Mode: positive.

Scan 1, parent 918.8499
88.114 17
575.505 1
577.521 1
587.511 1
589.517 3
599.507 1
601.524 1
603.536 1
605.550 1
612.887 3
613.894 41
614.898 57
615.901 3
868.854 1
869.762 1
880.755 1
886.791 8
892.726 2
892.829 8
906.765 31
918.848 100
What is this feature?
Fragments: 892.829 C56H110NO6+, 589.517 C38H69O4+. Best ion formula, uncertain: C58H112NO6+. Eluted at 619 s.

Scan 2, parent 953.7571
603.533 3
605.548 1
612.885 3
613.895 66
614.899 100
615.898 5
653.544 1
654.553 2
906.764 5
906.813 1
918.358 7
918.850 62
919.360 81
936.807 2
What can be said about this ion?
The ion is C61H102NaO6+. Another ion of the same compound would help confirm this. Some main peaks are unassigned, so the spectrum may be mixed. Eluted at 620 s.

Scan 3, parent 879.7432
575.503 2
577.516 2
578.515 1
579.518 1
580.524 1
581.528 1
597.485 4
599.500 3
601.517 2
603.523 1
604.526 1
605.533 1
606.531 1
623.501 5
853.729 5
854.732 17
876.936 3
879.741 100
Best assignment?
Best ion formula, uncertain: C55H100NaO6+. Eluted at 621 s.

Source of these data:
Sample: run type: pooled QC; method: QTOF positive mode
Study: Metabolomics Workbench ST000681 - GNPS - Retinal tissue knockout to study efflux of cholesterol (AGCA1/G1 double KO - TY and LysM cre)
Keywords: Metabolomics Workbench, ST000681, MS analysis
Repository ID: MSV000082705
